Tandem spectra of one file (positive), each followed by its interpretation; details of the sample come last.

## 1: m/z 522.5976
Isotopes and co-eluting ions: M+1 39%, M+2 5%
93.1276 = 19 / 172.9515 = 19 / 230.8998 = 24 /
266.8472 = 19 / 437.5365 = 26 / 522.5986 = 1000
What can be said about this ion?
Tentative composition C36H76N+. Retention 1062 s. Energy setting: 25.

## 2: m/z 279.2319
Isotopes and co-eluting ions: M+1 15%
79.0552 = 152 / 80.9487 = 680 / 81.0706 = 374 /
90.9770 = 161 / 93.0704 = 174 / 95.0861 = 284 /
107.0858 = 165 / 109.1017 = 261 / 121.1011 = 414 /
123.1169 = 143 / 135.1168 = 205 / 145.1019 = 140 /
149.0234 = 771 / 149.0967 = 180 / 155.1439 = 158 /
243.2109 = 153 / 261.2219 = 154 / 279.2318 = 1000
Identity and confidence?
Mass differences fit H2O to 261.2219, 2 H2O to 243.2109. Composition C18H31O2+; not identified further. Likely class: Fatty Acyls. Estimated probability 1.00. Retention 1071 s. Energy setting: 25.

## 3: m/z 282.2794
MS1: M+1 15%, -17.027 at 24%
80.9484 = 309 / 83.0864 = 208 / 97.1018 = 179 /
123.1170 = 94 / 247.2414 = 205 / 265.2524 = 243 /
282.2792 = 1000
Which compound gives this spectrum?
Composition C18H36NO+; not identified further. Retention 1074 s. Energy setting: 25.

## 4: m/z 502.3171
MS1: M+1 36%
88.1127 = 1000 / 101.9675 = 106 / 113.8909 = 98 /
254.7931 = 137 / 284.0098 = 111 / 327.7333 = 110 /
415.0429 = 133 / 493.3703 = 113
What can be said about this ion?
Small ions: 88.1127 C5H14N+. Tentative formulas, best first: C29H44NO6+ (score 0.10, explains 30%). Retention 1085 s. Energy setting: 25.

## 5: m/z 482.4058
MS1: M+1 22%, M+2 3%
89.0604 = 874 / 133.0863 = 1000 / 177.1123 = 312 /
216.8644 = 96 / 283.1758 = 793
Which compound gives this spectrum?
Tentatively CCCCCCCCCCCCCOCCOCCOCCOCCOCCOCCO or a related isomer (C25H52O7, [M+NH4]+). Likely class: Organooxygen compounds. Estimated probability 0.52. Retention 1087 s. Energy setting: 25.
Candidates for C25H52O7 [M+NH4]+, with the chance of each: CCCCCCCCCCCCCOCCOCCOCCOCCOCCOCCO: 32%; something else: 68%

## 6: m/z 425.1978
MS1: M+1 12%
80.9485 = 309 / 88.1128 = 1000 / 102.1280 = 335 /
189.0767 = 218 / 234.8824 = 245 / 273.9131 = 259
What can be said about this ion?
Small ions: 102.1280 C6H16N+, 88.1128 C5H14N+. Retention 1097 s. Energy setting: 25.

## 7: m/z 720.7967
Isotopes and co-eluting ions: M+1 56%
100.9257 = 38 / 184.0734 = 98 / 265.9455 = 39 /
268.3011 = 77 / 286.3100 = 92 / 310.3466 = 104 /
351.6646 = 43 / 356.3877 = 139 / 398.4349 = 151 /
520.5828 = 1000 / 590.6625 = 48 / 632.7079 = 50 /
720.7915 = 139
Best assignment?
Tentative formulas, best first: C49H102NO+ (score 0.75, explains 43%). Retention 1098 s. Energy setting: 25.

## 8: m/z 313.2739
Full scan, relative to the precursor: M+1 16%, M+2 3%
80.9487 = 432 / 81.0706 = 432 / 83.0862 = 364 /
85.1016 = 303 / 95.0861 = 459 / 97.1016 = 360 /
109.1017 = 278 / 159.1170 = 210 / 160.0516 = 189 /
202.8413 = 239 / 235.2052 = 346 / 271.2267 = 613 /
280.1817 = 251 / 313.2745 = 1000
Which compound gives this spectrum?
Composition C19H37O3+; not identified further. Estimated probability 1.00. Retention 1139 s. Energy setting: 25.

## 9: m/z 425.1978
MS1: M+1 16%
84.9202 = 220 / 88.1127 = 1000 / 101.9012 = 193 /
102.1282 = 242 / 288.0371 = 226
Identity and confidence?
Small ions: 102.1282 C6H16N+, 88.1127 C5H14N+. Tentative formulas, best first: C26H25N4O2+ (score 0.13, explains 52%). Retention 1140 s. Energy setting: 25.

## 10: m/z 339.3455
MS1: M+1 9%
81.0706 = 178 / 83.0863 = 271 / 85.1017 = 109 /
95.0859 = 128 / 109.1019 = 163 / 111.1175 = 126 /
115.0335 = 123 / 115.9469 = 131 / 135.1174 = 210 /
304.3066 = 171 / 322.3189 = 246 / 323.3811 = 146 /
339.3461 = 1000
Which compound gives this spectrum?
Composition C22H44NO+; not identified further. Likely class: Fatty Acyls. The selected precursor is its M+1 isotope peak. Estimated probability 0.98. Retention 1142 s. Energy setting: 25.

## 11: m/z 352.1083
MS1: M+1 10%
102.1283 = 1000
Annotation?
Small ions: 102.1283 C6H16N+. Tentative formulas, best first: C9H22NO13+ (score 0.37, explains 61%). Retention 1151 s. Energy setting: 25.

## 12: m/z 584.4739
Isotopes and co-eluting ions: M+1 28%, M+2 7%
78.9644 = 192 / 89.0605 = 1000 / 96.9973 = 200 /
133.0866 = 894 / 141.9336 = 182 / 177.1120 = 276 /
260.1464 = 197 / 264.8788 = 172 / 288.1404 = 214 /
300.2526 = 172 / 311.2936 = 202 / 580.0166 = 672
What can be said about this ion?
Likely formula C30H62O9 ([M+NH4]+, ion C30H66NO9+). Retention 1177 s. Energy setting: 25.

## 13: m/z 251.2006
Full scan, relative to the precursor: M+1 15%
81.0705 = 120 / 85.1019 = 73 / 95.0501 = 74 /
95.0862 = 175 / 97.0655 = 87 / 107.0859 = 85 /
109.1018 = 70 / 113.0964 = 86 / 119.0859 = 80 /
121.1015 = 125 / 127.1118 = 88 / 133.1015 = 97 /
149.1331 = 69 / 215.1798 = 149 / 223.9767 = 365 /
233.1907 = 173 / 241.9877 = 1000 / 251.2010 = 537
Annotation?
Mass differences fit H2O to 233.1907, 2 H2O to 215.1798. Composition C16H27O2+; not identified further. Retention 1181 s. Energy setting: 25.

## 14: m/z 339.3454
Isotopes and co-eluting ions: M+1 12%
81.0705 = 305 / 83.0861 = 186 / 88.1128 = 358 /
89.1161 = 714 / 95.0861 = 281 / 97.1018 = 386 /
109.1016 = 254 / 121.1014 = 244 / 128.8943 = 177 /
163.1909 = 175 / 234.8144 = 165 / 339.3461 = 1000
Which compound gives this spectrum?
Composition C22H44NO+; not identified further. Likely class: Fatty Acyls. The selected precursor is its M+1 isotope peak. Estimated probability 0.98. Retention 1215 s. Energy setting: 25.

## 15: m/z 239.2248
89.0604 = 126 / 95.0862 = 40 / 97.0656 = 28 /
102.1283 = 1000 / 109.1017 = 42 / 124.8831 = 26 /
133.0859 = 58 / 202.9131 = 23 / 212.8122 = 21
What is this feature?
Small ions: 102.1283 C6H16N+. The spectrum may be mixed. Retention 1222 s. Energy setting: 25.

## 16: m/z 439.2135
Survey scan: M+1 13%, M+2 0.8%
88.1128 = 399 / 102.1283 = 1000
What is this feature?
Small ions: 102.1283 C6H16N+, 88.1128 C5H14N+. Tentative formulas, best first: C27H27N4O2+ (score 0.54, explains 85%). The first would be C27H26N4O2 as [M+H]+. Retention 1225 s. Energy setting: 25.

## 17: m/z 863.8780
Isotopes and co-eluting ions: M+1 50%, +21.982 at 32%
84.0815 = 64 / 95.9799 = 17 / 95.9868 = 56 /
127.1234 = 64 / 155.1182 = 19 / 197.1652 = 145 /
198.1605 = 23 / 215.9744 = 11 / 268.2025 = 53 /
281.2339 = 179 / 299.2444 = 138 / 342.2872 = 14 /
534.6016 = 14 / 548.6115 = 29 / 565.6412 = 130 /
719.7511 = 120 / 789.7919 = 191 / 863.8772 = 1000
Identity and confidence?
Small ions: 155.1182 C8H15N2O+, 127.1234 C7H15N2+, 84.0815 C5H10N+. Possible markers: 84.0815 (lysine or pipecolate immonium). Retention 1229 s. Energy setting: 25.

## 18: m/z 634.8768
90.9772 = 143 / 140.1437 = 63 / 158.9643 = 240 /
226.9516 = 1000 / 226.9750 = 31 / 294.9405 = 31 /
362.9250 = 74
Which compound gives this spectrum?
Likely inorganic or metal-containing ion. Estimated probability 0.80. Retention 1231 s. Energy setting: 25.

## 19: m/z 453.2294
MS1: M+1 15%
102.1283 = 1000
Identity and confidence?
Small ions: 102.1283 C6H16N+. Retention 1243 s. Energy setting: 25.

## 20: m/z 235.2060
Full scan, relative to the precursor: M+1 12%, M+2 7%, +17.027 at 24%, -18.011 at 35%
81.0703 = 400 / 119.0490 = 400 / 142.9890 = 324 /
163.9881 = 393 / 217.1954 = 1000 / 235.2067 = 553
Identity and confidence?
Mass differences fit H2O to 217.1954. Tentative composition C16H27O+. Estimated probability 0.89. Retention 1254 s. Energy setting: 25.
Candidates for C16H26O [M+H]+, with the chance of each: C=C1C2CC(CC2C2CCCC(O)C2)C1(C)C: 27%; 4-(1-adamantyl)cyclohexan-1-ol, OC1CCC(C23CC4CC(CC(C4)C2)C3)CC1: 4%; 2-butyl-4-prop-2-enyl-1-oxaspiro[4.5]dec-3-ene, C=CCC1=CC(CCCC)OC12CCCCC2: 4%; something else: 65%

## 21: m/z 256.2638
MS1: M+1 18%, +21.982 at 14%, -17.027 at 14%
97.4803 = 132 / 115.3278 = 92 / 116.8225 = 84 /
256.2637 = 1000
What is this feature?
Tentative composition C16H34NO+. Another ion of the same compound would help confirm this. Retention 1256 s. Energy setting: 25.

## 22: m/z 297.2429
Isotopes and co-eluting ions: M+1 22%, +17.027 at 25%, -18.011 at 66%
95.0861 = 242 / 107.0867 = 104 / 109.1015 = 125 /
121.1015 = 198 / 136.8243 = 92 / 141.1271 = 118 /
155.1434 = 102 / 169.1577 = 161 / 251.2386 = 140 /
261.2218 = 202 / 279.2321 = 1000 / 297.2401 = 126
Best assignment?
Mass differences fit 2 H2O to 261.2218, CH2O2 to 251.2386. Composition C18H33O3+; not identified further. Retention 1289 s. Energy setting: 25.

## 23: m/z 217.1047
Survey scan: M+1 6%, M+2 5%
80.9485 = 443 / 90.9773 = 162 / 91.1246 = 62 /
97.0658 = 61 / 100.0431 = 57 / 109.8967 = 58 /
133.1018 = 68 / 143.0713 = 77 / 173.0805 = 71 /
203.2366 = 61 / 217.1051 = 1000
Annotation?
Small ions: 133.1018 C10H13+. Retention 1299 s. Energy setting: 25.

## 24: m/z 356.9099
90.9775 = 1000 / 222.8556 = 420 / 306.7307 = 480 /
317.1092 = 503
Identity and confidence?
Likely inorganic or metal-containing ion. Estimated probability 0.65. Retention 1317 s. Energy setting: 25.

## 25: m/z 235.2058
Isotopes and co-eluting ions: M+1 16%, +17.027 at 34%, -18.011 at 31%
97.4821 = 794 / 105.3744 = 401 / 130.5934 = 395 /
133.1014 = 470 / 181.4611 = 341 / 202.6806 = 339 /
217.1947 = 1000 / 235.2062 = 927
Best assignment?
Composition C16H27O+; not identified further. This scan alone may not settle the call. Retention 1322 s. Energy setting: 25.

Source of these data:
Sample origin: Homo sapiens
Acquired on: Thermo Q Exactive Orbitrap
This injection: blank injection
Sample metadata: genotype: control shRNA (shNC); extract: methanol-chloroform lipid extraction; medium: DMEM with 10% fetal bovine serum; material: renal cancer cells; method: positive ion mode; strain: RCC4
Data set: Targeted Lipidomic Profiling of STBD1 Knockdown in Clear Cell Renal Carcinoma Cells
Repository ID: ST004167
